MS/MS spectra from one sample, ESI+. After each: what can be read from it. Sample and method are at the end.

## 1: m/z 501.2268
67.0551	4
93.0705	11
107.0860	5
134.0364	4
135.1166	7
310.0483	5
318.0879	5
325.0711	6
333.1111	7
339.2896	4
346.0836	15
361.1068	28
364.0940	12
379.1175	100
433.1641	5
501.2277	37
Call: Candidate ion formulas, none certain: C31H33O6+ (score 0.75, explains 87%). Under C31H33O6+: peaks explained: 433.1641 C26H25O6+, 379.1175 C22H19O6+, 361.1068 C22H17O5+, 333.1111 C21H17O4+, 325.0711 C18H13O6+, 135.1166 C10H15+, 107.0860 C8H11+, 93.0705 C7H9+, 67.0551 C5H7+. Collision energy 27.5.

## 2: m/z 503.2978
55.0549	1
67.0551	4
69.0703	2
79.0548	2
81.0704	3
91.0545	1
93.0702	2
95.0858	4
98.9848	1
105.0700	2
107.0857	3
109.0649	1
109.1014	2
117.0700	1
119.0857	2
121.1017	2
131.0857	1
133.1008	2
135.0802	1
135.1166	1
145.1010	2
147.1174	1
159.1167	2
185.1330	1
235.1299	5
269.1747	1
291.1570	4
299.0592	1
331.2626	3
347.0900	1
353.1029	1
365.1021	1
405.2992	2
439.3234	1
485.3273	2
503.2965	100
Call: C27H44NaO7+; most likely C27H44O7 as [M+Na]+. No structure assigned. Collision energy 27.5.
Peaks:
- 503.2965 = C27H44NaO7+ precursor
- 331.2626 = C22H35O2+
- 291.1570 = C15H24NaO4+
- 269.1747 = C15H25O4+
- 235.1299 = C12H20NaO3+
- 185.1330 = C14H17+
- 159.1167 = C12H15+
- 147.1174 = C11H15+
- 145.1010 = C11H13+
- 135.1166 = C10H15+
- 135.0802 = C9H11O+
- 133.1008 = C10H13+
- 131.0857 = C10H11+
- 121.1017 = C9H13+
- 119.0857 = C9H11+
- 117.0700 = C9H9+
- 109.1014 = C8H13+
- 109.0649 = C7H9O+
- 107.0857 = C8H11+
- 105.0700 = C8H9+
- 95.0858 = C7H11+
- 93.0702 = C7H9+
- 91.0545 = C7H7+
- 81.0704 = C6H9+
- 79.0548 = C6H7+
- 69.0703 = C5H9+
- 67.0551 = C5H7+
- 55.0549 = C4H7+

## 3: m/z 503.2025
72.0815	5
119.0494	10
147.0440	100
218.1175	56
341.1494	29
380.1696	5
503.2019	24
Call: Ion formula probably C25H31N2O9+. Collision energy 27.5.
Peaks:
- 503.2019 = C25H31N2O9+ precursor
- 380.1696 = C19H26NO7+
- 341.1494 = C19H21N2O4+
- 218.1175 = C13H16NO2+
- 147.0440 = C9H7O2+
- 119.0494 = C8H7O+
- 72.0815 = C4H10N+

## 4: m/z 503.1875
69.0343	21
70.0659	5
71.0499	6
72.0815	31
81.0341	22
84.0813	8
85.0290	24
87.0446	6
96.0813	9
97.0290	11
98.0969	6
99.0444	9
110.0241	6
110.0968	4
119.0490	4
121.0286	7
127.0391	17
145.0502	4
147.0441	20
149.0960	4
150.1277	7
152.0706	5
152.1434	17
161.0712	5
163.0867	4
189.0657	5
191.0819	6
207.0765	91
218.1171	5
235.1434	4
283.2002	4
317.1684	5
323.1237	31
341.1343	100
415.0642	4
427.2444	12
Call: C21H31N2O12+; most likely C21H30N2O12 as [M+H]+. No structure assigned. Collision energy 27.5.
Peaks:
- 341.1343 = C15H21N2O7+
- 323.1237 = C15H19N2O6+
- 235.1434 = C13H19N2O2+
- 218.1171 = C13H16NO2+
- 207.0765 = C10H11N2O3+
- 191.0819 = C10H11N2O2+
- 189.0657 = C10H9N2O2+
- 163.0867 = C9H11N2O+
- 161.0712 = C9H9N2O+
- 152.1434 = C10H18N+
- 152.0706 = C8H10NO2+
- 150.1277 = C10H16N+
- 149.0960 = C10H13O+
- 147.0441 = C9H7O2+
- 145.0502 = C6H9O4+
- 127.0391 = C6H7O3+
- 121.0286 = C7H5O2+
- 119.0490 = C8H7O+
- 110.0968 = C7H12N+
- 110.0241 = C5H4NO2+
- 99.0444 = C5H7O2+
- 98.0969 = C6H12N+
- 97.0290 = C5H5O2+
- 96.0813 = C6H10N+
- 87.0446 = C4H7O2+
- 85.0290 = C4H5O2+
- 84.0813 = C5H10N+
- 81.0341 = C5H5O+
- 72.0815 = C4H10N+
- 71.0499 = C4H7O+
- 70.0659 = C4H8N+
- 69.0343 = C4H5O+

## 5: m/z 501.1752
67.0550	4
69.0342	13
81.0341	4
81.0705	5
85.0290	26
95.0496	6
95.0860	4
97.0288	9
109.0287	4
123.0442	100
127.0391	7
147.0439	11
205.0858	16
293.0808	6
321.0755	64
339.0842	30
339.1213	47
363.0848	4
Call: Ion formula probably C26H29O10+. Collision energy 27.5.
Peaks:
- 321.0755 = C19H13O5+
- 293.0808 = C18H13O4+
- 205.0858 = C12H13O3+
- 147.0439 = C9H7O2+
- 127.0391 = C6H7O3+
- 123.0442 = C7H7O2+
- 109.0287 = C6H5O2+
- 97.0288 = C5H5O2+
- 95.0860 = C7H11+
- 95.0496 = C6H7O+
- 85.0290 = C4H5O2+
- 81.0705 = C6H9+
- 81.0341 = C5H5O+
- 69.0342 = C4H5O+
- 67.0550 = C5H7+

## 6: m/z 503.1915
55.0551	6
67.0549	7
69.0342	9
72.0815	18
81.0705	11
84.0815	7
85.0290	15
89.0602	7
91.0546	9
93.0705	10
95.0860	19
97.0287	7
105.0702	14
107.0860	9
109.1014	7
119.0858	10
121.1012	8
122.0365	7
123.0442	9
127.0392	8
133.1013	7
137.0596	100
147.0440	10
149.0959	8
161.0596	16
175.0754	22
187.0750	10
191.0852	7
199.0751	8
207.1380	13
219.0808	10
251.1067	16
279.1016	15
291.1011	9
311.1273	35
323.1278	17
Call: [M+H-H2O]+ of C26H32O11; a weak lead is Dehydrodiconiferyl alcohol 4-O-beta-D-glucopyranoside, COc1cc(C2Oc3c(OC)cc(C=CCO)cc3C2CO)ccc1OC1OC(CO)C(O)C(O)C1O or something close to it. Collision energy 27.5.
Chance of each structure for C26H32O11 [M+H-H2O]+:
- Dehydrodiconiferyl alcohol 4-O-beta-D-glucopyranoside, COc1cc(C2Oc3c(OC)cc(C=CCO)cc3C2CO)ccc1OC1OC(CO)C(O)C(O)C1O: 63%
- COc1cc(C2Oc3c(OC)cc(C=CCOC4OC(CO)C(O)C(O)C4O)cc3C2CO)ccc1O: 4%
- COc1cc(C2Oc3c(OC)cc(C=CCO)cc3C2COC2OC(CO)C(O)C(O)C2O)ccc1O: 4%
- none of these: 29%
Peaks:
- 323.1278 = C20H19O4+
- 311.1273 = C19H19O4+
- 291.1011 = C19H15O3+
- 279.1016 = C18H15O3+
- 251.1067 = C17H15O2+
- 219.0808 = C16H11O+
- 207.1380 = C13H19O2+
- 199.0751 = C13H11O2+
- 191.0852 = C15H11+
- 187.0750 = C12H11O2+
- 175.0754 = C11H11O2+
- 161.0596 = C10H9O2+
- 149.0959 = C10H13O+
- 147.0440 = C9H7O2+
- 137.0596 = C8H9O2+
- 133.1013 = C10H13+
- 127.0392 = C6H7O3+
- 123.0442 = C7H7O2+
- 121.1012 = C9H13+
- 119.0858 = C9H11+
- 109.1014 = C8H13+
- 107.0860 = C8H11+
- 105.0702 = C8H9+
- 97.0287 = C5H5O2+
- 95.0860 = C7H11+
- 93.0705 = C7H9+
- 91.0546 = C7H7+
- 89.0602 = C4H9O2+
- 85.0290 = C4H5O2+
- 81.0705 = C6H9+
- 69.0342 = C4H5O+
- 67.0549 = C5H7+
- 55.0551 = C4H7+

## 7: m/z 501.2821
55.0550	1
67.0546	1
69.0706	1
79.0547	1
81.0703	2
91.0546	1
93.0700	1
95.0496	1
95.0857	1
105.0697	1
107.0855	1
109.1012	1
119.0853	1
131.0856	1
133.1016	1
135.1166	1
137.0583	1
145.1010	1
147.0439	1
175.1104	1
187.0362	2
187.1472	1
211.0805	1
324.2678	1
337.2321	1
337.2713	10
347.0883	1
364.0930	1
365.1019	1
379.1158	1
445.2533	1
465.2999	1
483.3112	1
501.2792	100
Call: By mass alone: 145.1010 C11H13+, 135.1166 C10H15+, 133.1016 C10H13+, 131.0856 C10H11+, 119.0853 C9H11+, 109.1012 C8H13+, 107.0855 C8H11+, 105.0697 C8H9+, 95.0857 C7H11+, 95.0496 C6H7O+, 93.0700 C7H9+, 91.0546 C7H7+, 81.0703 C6H9+, 79.0547 C6H7+, 67.0546 C5H7+. Candidate ion formulas, none certain: C27H42NaO7+ (score 0.27, explains 80%). Collision energy 27.5.

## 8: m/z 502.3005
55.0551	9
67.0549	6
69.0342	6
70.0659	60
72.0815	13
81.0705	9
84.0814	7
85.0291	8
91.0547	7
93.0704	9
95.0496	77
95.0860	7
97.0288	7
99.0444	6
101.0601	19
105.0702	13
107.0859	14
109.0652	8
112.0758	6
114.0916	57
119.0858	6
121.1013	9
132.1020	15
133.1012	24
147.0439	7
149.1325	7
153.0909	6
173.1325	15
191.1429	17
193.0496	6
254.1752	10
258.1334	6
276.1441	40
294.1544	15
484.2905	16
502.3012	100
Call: Ion formula probably C25H44NO9+. Collision energy 27.5.
Peaks:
- 502.3012 = C25H44NO9+ precursor
- 484.2905 = C25H42NO8+ (H2O lost)
- 294.1544 = C12H24NO7+
- 276.1441 = C12H22NO6+
- 258.1334 = C12H20NO5+
- 254.1752 = C14H24NO3+
- 193.0496 = C10H9O4+
- 191.1429 = C13H19O+
- 173.1325 = C13H17+
- 153.0909 = C9H13O2+
- 149.1325 = C11H17+
- 147.0439 = C9H7O2+
- 133.1012 = C10H13+
- 132.1020 = C6H14NO2+
- 121.1013 = C9H13+
- 119.0858 = C9H11+
- 114.0916 = C6H12NO+
- 112.0758 = C6H10NO+
- 109.0652 = C7H9O+
- 107.0859 = C8H11+
- 105.0702 = C8H9+
- 101.0601 = C5H9O2+
- 99.0444 = C5H7O2+
- 97.0288 = C5H5O2+
- 95.0860 = C7H11+
- 95.0496 = C6H7O+
- 93.0704 = C7H9+
- 91.0547 = C7H7+
- 85.0291 = C4H5O2+
- 84.0814 = C5H10N+
- 81.0705 = C6H9+
- 72.0815 = C4H10N+
- 70.0659 = C4H8N+
- 69.0342 = C4H5O+
- 67.0549 = C5H7+
- 55.0551 = C4H7+

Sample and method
Source given for the study: Ormosia hosiei
Acquired on: Q Exactive
Data set: Reference metabolome of Ormosia hosiei, several tissues, redundant spectra removed
